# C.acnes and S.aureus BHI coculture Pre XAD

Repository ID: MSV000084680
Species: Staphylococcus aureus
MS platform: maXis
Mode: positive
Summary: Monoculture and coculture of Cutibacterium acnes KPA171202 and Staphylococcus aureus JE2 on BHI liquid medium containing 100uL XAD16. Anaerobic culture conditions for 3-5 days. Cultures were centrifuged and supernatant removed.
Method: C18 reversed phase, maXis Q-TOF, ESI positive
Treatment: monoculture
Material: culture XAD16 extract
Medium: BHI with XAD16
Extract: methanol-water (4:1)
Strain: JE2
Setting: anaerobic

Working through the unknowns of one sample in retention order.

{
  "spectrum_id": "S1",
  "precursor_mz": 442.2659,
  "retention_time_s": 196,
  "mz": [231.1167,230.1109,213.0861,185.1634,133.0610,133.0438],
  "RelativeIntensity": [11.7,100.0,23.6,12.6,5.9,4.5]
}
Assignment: Likely formula C20H35N5O6 ([M+H]+, ion C20H36N5O6+).

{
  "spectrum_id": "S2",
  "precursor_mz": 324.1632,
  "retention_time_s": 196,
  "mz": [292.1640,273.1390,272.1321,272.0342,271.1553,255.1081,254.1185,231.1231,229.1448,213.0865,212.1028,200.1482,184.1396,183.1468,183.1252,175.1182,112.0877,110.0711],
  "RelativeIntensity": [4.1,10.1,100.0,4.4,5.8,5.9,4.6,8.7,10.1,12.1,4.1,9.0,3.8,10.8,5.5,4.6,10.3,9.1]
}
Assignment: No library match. Candidate ion formulas, none certain: C17H26NO3S+, score 0.10. Low-mass fragments fit 110.0711 C5H8N3+.

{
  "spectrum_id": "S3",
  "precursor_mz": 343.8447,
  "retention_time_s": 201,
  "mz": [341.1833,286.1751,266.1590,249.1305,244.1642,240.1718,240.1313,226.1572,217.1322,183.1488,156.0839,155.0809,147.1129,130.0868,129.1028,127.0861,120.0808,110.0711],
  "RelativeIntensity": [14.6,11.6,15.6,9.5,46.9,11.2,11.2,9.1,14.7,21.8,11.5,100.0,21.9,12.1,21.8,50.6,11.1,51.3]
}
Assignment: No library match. No confident formula. Low-mass fragments fit 130.0868 C6H12NO2+, 129.1028 C6H13N2O+, 120.0808 C8H10N+, 110.0711 C5H8N3+. Possible markers: 110.0711 (histidine immonium).

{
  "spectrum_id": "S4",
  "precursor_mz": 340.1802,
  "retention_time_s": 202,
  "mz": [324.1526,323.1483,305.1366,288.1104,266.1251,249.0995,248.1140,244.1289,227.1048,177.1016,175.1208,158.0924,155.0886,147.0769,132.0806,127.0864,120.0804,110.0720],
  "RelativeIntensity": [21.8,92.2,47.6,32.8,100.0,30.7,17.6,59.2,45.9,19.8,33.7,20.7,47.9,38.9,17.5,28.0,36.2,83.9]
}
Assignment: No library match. No confident formula. Low-mass fragments fit 158.0924 C6H12N3O2+, 132.0806 C9H10N+, 120.0804 C8H10N+. Possible markers: 120.0804 (phenylalanine immonium).

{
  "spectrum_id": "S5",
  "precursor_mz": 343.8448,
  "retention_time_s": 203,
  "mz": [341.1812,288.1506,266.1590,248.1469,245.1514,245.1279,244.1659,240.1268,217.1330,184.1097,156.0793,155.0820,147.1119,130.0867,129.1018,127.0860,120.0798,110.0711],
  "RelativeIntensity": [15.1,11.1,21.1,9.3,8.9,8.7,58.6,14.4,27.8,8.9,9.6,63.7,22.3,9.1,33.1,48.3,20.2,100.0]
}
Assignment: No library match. No confident formula. Low-mass fragments fit 130.0867 C6H12NO2+, 110.0711 C5H8N3+. Possible markers: 110.0711 (histidine immonium).

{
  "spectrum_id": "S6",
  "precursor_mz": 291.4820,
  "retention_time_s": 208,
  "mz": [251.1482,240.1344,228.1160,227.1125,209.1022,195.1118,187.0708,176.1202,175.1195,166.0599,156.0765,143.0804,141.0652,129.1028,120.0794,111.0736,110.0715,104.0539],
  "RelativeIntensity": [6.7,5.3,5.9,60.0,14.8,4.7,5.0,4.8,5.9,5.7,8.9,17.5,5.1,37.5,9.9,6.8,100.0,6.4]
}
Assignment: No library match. No confident formula.

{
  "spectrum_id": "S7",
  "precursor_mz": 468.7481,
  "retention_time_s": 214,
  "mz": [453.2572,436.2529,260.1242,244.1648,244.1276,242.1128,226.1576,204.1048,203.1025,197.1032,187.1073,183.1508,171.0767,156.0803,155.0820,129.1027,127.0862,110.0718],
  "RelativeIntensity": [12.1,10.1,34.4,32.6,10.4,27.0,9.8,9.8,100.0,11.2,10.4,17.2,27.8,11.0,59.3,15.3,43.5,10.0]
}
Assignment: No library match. No confident formula. Low-mass fragments fit 156.0803 C11H10N+, 129.1027 C6H13N2O+.

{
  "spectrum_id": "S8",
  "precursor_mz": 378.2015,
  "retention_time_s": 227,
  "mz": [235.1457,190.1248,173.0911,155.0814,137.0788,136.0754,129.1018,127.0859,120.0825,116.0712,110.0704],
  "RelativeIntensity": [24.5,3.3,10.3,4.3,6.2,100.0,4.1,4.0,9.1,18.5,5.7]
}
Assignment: [M+H]+ of C19H27N3O5; probably Tyr-Val-Pro, CC(C)C(NC(=O)C(N)Cc1ccc(O)cc1)C(=O)N1CCCC1C(=O)O or a near isomer. Estimated probability 0.76.
Fragment ions: 173.0911 C7H13N2O3+; 155.0814 C7H11N2O2+; 136.0754 C8H10NO+; 129.1018 C6H13N2O+; 127.0859 C6H11N2O+; 116.0712 C5H10NO2+; 110.0704 C5H8N3+
Ranked candidates for C19H27N3O5 [M+H]+: Tyr-Val-Pro, CC(C)C(NC(=O)C(N)Cc1ccc(O)cc1)C(=O)N1CCCC1C(=O)O 0.76; other 0.24

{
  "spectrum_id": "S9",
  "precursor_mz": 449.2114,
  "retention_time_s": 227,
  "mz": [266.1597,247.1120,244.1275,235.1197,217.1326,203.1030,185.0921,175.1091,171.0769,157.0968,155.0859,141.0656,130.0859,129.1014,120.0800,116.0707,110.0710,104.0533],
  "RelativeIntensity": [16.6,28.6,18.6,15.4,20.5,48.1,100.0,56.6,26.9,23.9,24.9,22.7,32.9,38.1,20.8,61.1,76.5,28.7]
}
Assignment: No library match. No confident formula. Low-mass fragments fit 155.0859 C12H11+, 141.0656 C6H9N2O2+, 120.0800 C8H10N+, 116.0707 C5H10NO2+, 110.0710 C5H8N3+. Possible markers: 120.0800 (phenylalanine immonium), 110.0710 (histidine immonium).

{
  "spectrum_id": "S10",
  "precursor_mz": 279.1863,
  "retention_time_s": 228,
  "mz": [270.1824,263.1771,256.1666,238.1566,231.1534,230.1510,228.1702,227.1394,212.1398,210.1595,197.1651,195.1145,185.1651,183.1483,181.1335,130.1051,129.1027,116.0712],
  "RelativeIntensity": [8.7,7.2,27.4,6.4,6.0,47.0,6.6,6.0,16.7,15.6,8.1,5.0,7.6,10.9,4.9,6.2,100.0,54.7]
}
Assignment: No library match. No confident formula. Low-mass fragments fit 129.1027 C6H13N2O+, 116.0712 C5H10NO2+.

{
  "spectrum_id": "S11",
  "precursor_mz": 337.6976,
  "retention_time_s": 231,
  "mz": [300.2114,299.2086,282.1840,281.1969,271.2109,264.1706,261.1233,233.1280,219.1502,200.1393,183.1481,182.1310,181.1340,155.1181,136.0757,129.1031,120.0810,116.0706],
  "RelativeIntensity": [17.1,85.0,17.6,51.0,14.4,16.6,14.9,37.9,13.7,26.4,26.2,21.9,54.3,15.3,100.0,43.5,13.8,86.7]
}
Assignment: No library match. No confident formula. Low-mass fragments fit 136.0757 C8H10NO+, 129.1031 C6H13N2O+, 120.0810 C8H10N+, 116.0706 C5H10NO2+. Possible markers: 136.0757 (tyrosine immonium).

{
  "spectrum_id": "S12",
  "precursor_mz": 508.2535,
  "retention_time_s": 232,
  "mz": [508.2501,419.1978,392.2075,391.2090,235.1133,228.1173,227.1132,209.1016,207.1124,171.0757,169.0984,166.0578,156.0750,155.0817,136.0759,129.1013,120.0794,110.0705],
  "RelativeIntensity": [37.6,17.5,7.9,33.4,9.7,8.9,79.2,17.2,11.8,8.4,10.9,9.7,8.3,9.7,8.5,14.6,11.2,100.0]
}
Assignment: Best ion formula, uncertain: C22H34N7O7+. A better scan would help confirm this. Estimated probability 0.90.
Fragment ions: 508.2501 C22H34N7O7+ (precursor); 391.2090 C18H27N6O4+; 209.1016 C8H17O6+; 207.1124 C11H15N2O2+; 171.0757 C7H11N2O3+; 155.0817 C7H11N2O2+; 136.0759 C8H10NO+; 110.0705 C5H8N3+

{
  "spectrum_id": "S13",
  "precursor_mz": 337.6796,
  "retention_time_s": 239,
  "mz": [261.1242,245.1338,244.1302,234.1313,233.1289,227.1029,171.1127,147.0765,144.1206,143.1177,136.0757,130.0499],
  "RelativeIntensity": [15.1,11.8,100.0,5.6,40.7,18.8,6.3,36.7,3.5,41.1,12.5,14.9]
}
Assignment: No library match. No confident formula. Low-mass fragments fit 136.0757 C8H10NO+, 130.0499 C5H8NO3+.

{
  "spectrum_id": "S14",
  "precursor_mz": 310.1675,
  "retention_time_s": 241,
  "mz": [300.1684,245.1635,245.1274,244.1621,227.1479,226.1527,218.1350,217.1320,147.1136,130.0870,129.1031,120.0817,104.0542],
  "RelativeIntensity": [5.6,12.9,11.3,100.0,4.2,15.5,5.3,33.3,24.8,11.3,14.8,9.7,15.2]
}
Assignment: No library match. No confident formula. Low-mass fragments fit 130.0870 C6H12NO2+, 129.1031 C6H13N2O+.

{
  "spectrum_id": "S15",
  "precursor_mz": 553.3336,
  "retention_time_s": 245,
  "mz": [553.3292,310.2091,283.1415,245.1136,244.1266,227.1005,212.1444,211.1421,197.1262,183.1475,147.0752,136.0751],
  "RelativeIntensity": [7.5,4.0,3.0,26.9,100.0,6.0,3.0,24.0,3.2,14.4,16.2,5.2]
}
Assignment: Tentatively CC(C)CC(N)C(=O)N1CCCC1C(=O)NC(C(=O)N1CCCC1C(=O)NC(CCC(N)=O)C(=O)O)C(C)C or a related isomer (C26H44N6O7, [M+H]+). Estimated probability 0.58.
Fragment ions: 553.3292 C26H45N6O7+ (precursor); 244.1266 C8H16N6O3+•; 211.1421 C9H17N5O+•; 136.0751 C8H10NO+
Ranked candidates for C26H44N6O7 [M+H]+: CC(C)CC(N)C(=O)N1CCCC1C(=O)NC(C(=O)N1CCCC1C(=O)NC(CCC(N)=O)C(=O)O)C(C)C 0.58; CCC(C)C(N)C(=O)N1CCCC1C(=O)NC(C(=O)N1CCCC1C(=O)NC(CCC(N)=O)C(=O)O)C(C)C (in silico) 0.05; other 0.37

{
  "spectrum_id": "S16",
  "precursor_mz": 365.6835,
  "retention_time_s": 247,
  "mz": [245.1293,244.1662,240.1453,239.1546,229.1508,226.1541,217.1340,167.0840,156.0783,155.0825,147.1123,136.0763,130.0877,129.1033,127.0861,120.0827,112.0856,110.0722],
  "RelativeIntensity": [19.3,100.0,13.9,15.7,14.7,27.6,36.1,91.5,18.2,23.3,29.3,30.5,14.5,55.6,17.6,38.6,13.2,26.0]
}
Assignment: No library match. No confident formula. Low-mass fragments fit 147.1123 C6H15N2O2+, 136.0763 C8H10NO+. Possible markers: 136.0763 (tyrosine immonium).

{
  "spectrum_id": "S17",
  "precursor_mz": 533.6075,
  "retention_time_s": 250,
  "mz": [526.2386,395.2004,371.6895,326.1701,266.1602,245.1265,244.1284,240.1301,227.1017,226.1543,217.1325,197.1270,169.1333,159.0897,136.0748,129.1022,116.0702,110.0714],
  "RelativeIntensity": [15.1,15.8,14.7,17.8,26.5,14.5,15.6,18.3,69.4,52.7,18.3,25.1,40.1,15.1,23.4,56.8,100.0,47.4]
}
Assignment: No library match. No confident formula. Low-mass fragments fit 129.1022 C6H13N2O+, 116.0702 C5H10NO2+.

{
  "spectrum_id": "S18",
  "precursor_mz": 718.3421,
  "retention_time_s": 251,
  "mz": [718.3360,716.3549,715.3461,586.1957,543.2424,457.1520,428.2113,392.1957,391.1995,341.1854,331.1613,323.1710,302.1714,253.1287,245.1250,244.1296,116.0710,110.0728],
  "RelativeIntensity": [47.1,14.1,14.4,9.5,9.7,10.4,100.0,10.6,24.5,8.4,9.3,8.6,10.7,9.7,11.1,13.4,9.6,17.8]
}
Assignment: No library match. No confident formula. Low-mass fragments fit 116.0710 C5H10NO2+.

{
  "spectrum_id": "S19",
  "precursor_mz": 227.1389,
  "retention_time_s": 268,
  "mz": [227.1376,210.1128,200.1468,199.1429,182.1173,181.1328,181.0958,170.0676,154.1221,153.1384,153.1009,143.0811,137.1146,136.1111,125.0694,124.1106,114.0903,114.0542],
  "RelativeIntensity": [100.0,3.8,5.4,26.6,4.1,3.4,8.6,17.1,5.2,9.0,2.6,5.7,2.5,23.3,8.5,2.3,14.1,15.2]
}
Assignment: The ion is C11H19N2O3+. A better scan would help confirm this.

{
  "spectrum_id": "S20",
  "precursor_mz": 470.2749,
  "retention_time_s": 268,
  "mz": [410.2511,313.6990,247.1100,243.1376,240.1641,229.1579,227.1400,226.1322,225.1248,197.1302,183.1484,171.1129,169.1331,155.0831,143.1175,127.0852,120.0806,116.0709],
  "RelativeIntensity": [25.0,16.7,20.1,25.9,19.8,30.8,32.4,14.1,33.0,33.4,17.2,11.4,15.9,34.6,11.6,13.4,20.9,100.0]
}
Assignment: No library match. No confident formula. Low-mass fragments fit 171.1129 C8H15N2O2+, 120.0806 C8H10N+, 116.0709 C5H10NO2+. Possible markers: 120.0806 (phenylalanine immonium).

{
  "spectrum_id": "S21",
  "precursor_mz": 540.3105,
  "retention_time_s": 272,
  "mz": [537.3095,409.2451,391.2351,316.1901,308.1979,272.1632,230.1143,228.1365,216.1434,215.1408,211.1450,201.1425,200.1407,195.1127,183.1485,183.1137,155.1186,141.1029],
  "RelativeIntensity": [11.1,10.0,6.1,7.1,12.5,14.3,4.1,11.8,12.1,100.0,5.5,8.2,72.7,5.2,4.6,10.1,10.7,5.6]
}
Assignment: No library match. No confident formula. Low-mass fragments fit 155.1186 C8H15N2O+, 141.1029 C7H13N2O+.

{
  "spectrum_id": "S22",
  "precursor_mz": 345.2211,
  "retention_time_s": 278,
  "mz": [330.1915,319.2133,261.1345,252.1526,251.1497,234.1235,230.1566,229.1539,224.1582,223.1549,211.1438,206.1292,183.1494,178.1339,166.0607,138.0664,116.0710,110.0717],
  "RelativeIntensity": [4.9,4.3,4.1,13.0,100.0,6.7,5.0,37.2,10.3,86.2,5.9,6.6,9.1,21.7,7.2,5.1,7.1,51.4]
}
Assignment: Probably not a sample metabolite as such: magnesium adduct ion, MgC13H34N2O5Na+. Estimated probability 0.51.

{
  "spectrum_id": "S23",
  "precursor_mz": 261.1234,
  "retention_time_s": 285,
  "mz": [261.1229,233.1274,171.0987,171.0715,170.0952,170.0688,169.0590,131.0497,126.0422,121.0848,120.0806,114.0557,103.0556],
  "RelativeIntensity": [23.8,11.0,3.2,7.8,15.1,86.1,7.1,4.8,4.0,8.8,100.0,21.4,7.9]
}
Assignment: Best ion formula, uncertain: C14H17N2O3+. This spectrum alone may not be enough to confirm it. Estimated probability 0.66.
Fragment ions: 261.1229 C14H17N2O3+ (precursor); 233.1274 C13H17N2O2+; 170.0688 C7H10N2O3+•; 131.0497 C9H7O+; 120.0806 C8H10N+; 114.0557 C5H8NO2+

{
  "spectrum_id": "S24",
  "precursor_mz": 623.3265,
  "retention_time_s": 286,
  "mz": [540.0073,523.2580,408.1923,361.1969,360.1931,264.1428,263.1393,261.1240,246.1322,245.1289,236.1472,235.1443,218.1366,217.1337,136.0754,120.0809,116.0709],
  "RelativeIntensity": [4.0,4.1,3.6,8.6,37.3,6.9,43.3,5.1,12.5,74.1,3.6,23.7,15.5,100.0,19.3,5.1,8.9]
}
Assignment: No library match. No confident formula. Low-mass fragments fit 120.0809 C8H10N+, 116.0709 C5H10NO2+.

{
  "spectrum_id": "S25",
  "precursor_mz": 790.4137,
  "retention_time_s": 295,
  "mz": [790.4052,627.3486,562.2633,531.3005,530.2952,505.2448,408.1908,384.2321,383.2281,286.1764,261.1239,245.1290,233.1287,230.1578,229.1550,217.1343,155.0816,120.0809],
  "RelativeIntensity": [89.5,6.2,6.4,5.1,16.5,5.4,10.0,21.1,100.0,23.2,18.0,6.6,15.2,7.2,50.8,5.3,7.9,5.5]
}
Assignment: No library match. No confident formula. Low-mass fragments fit 155.0816 C7H11N2O2+, 120.0809 C8H10N+.
